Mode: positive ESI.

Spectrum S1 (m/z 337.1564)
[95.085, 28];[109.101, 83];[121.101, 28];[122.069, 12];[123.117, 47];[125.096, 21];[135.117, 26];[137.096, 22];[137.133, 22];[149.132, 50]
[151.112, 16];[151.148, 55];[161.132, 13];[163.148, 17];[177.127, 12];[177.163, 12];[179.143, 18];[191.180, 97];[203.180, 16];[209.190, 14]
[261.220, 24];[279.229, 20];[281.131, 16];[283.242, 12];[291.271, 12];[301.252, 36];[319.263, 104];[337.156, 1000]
By mass alone: 163.148 C12H19+, 161.132 C12H17+, 151.148 C11H19+, 151.112 C10H15O+, 149.132 C11H17+, 137.133 C10H17+, 137.096 C9H13O+, 135.117 C10H15+, 125.096 C8H13O+, 123.117 C9H15+, 121.101 C9H13+, 109.101 C8H13+, 95.085 C7H11+. Observed at 14.4 min.

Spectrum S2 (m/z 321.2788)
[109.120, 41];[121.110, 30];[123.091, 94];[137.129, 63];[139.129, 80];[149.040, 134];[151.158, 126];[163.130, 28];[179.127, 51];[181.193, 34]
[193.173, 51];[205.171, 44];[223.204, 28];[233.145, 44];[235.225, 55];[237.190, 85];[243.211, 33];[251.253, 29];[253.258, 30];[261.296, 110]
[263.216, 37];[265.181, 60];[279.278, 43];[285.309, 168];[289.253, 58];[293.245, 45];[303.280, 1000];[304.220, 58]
Composition C21H37O2+; not identified further. This scan alone may not settle the call. Some main peaks are unassigned, so the spectrum may be mixed. Observed at 15.3 min.

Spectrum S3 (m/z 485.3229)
[116.107, 1000] [C6H14NO+];[123.117, 180] [C9H15+];[142.122, 61] [C8H16NO+];[198.184, 36];[383.154, 35];[401.160, 23];[425.176, 46];[432.107, 20];[438.317, 46];[485.322, 300] [C25H45N2O7+ precursor]
Ion formula probably C25H45N2O7+. (p = 0.76). Observed at 14.0 min.

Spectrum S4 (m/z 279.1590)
[95.085, 96] [C7H11+];[107.085, 65] [C8H11+];[109.101, 136] [C8H13+];[110.059, 55];[121.101, 83] [C9H13+];[123.080, 54] [C8H11O+];[123.117, 158] [C9H15+];[133.101, 62] [C10H13+];[135.081, 65] [C9H11O+];[135.117, 72] [C10H15+]
[137.096, 121] [C9H13O+];[137.132, 61] [C10H17+];[149.023, 1000] [C8H5O3+];[149.096, 53] [C10H13O+];[151.111, 53] [C10H15O+];[152.071, 83];[153.073, 80];[163.112, 68] [C11H15O+];[163.148, 64] [C12H19+];[177.127, 99] [C12H17O+]
[181.123, 88] [C11H17O2+];[195.138, 105] [C12H19O2+];[203.180, 67];[209.116, 57];[221.190, 91];[223.169, 77] [C14H23O2+];[237.203, 68];[261.221, 173]
C16H23O4+; most likely C16H22O4 as [M+H]+. No structure assigned. Likely class: Benzene and substituted derivatives. (p = 1.00). Observed at 14.1 min.
Possible structures for C16H22O4 [M+H]+ (probability): Dibutyl phthalate, CCCCOC(=O)c1ccccc1C(=O)OCCCC 21%; MEHP, CCCCC(CC)COC(=O)c1ccccc1C(=O)O 14%; Diisobutyl phthalate, CC(C)COC(=O)c1ccccc1C(=O)OCC(C)C 11%; Octyl hydrogen phthalate, CCCCCCCCOC(=O)c1ccccc1C(=O)O 9%; di-sec-butyl phthalate, CCC(C)OC(=O)c1ccccc1C(=O)OC(C)CC 3%; other 42%

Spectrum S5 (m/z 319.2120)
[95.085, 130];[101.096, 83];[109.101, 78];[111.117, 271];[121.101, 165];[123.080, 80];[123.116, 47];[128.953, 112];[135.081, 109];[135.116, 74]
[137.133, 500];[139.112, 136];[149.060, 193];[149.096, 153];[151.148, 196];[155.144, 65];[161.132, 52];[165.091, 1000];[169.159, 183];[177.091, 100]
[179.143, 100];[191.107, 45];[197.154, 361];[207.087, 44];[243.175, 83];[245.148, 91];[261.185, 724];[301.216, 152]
By mass alone: 169.159 C11H21O+, 161.132 C12H17+, 151.148 C11H19+, 139.112 C9H15O+, 137.133 C10H17+, 111.117 C8H15+, 109.101 C8H13+, 101.096 C6H13O+, 95.085 C7H11+. Observed at 14.6 min.

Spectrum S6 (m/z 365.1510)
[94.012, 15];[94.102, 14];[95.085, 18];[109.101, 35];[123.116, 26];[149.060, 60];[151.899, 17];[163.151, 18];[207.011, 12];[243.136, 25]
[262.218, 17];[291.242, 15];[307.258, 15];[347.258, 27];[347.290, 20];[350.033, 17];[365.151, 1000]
Ion formula probably C24H22NaO2+. Another ion of the same compound would help confirm this. Observed at 14.2 min.

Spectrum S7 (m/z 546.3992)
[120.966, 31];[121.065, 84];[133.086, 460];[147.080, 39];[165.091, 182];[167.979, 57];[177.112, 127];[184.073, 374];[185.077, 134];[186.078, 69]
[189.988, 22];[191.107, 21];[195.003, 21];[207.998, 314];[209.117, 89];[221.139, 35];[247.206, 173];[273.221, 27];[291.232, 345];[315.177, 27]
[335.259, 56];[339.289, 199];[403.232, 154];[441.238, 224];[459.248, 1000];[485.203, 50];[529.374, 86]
By mass alone: 133.086 C6H13O3+, 121.065 C8H9O+. Observed at 15.7 min.

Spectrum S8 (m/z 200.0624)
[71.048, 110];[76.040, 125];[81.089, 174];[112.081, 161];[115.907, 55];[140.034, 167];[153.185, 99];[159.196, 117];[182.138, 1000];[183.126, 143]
Unassigned. Observed at 14.9 min.

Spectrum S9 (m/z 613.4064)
[116.107, 834] [C6H14NO+];[123.117, 96] [C9H15+];[142.122, 36] [C8H16NO+];[166.159, 40] [C11H20N+];[198.185, 61] [C12H24NO+];[216.123, 84] [C10H18NO4+];[298.201, 261] [C16H28NO4+];[399.285, 202] [C21H39N2O5+];[538.339, 23];[613.405, 1000] [C32H57N2O9+ precursor]
C32H57N2O9+; most likely C32H56N2O9 as [M+H]+. No structure assigned. (p = 0.75). Observed at 14.7 min.

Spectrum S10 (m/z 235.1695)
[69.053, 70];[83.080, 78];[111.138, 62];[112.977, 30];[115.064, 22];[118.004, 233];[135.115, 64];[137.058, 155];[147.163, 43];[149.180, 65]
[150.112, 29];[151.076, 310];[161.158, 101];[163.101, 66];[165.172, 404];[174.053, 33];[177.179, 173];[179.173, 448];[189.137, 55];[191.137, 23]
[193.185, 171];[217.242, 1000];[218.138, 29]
Composition C15H23O2+; not identified further. This scan alone may not settle the call. Some main peaks are unassigned, so the spectrum may be mixed. Observed at 14.3 min.

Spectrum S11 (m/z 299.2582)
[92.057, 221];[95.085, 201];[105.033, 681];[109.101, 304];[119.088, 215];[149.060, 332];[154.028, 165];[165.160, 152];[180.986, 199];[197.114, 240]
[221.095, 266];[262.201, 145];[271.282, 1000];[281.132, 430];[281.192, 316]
Ion formula probably C18H35O3+. Another ion of the same compound would help confirm this. Observed at 15.3 min.

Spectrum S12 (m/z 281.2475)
[95.085, 126] [C7H11+];[97.101, 84] [C7H13+];[109.101, 159] [C8H13+];[111.117, 54] [C8H15+];[121.101, 55] [C9H13+];[123.117, 179] [C9H15+];[125.132, 38] [C9H17+];[133.102, 30] [C10H13+];[135.117, 84] [C10H15+];[137.133, 83] [C10H17+]
[139.112, 34] [C9H15O+];[147.117, 32] [C11H15+];[149.133, 107] [C11H17+];[151.148, 92] [C11H19+];[155.107, 30] [C9H15O2+];[161.133, 36];[163.149, 52] [C12H19+];[165.164, 56] [C12H21+];[167.143, 35] [C11H19O+];[179.142, 40] [C12H19O+]
[189.163, 41];[223.206, 142] [C15H27O+];[235.241, 65] [C17H31+];[239.237, 114] [C16H31O+];[245.226, 144] [C18H29+];[263.200, 79];[263.237, 292] [C18H31O+];[281.247, 1000] [C18H33O2+ precursor]
Composition C18H33O2+; not identified further. This scan alone may not settle the call. (p = 0.96). Observed at 15.0 min.

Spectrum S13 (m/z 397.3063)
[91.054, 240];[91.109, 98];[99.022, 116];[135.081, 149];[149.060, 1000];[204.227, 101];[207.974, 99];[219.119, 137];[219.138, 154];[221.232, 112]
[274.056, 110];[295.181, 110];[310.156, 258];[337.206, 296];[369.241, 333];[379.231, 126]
Ion formula probably C22H41N2O4+. This scan alone may not settle the call. Observed at 14.6 min.

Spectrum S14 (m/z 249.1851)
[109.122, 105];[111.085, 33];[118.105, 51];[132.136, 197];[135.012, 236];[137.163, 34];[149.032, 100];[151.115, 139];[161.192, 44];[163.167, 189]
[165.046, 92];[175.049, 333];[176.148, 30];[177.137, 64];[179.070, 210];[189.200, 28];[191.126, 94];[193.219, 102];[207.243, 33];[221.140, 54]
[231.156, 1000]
Composition C16H25O2+; not identified further. This scan alone may not settle the call. Some main peaks are unassigned, so the spectrum may be mixed. Observed at 14.7 min.

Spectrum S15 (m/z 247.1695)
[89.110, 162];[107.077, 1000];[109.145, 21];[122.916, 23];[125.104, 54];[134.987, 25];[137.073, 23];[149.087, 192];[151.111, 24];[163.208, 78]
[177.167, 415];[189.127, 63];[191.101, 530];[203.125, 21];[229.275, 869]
Composition C16H23O2+; not identified further. This scan alone may not settle the call. Some main peaks are unassigned, so the spectrum may be mixed. Observed at 14.7 min.

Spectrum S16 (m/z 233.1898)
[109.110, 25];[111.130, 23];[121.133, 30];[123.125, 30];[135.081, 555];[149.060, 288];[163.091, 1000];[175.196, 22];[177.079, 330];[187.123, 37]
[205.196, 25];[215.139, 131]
Composition C16H25O+; not identified further. This scan alone may not settle the call. Some main peaks are unassigned, so the spectrum may be mixed. Observed at 14.2 min.

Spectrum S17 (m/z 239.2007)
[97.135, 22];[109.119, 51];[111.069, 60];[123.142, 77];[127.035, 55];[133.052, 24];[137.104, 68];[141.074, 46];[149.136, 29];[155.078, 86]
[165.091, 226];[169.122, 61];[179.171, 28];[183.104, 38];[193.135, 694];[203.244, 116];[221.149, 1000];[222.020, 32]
Composition C15H27O2+; not identified further. This scan alone may not settle the call. Some main peaks are unassigned, so the spectrum may be mixed. Observed at 15.0 min.

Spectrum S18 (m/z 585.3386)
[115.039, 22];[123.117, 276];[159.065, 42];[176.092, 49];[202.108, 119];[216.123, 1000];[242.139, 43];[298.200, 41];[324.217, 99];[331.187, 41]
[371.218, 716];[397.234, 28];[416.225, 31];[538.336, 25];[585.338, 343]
Formula candidates: C29H49N2O10+, score 0.70. Under C29H49N2O10+: peaks explained: 371.218 C18H31N2O6+, 331.187 C15H27N2O6+, 324.217 C18H30NO4+, 298.200 C16H28NO4+, 242.139 C12H20NO4+, 216.123 C10H18NO4+, 202.108 C9H16NO4+, 176.092 C7H14NO4+, 159.065 C7H11O4+, 123.117 C9H15+. Observed at 14.2 min.

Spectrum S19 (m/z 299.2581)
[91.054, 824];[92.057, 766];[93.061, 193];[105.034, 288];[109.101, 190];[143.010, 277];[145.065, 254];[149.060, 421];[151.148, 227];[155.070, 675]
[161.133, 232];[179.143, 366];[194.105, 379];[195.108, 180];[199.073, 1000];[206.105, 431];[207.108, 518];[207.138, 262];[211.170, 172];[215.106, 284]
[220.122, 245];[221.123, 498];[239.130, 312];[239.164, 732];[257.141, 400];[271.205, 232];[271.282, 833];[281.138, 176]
Ion formula probably C18H35O3+. Observed at 14.3 min.

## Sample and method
Organism: Homo sapiens
MS platform: LTQ Orbitrap Velos
Time: 36 h
Method: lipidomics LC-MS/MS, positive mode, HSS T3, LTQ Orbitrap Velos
Treatment: icMERS-CoV infection
Material: primary lung fibroblasts
Dataset: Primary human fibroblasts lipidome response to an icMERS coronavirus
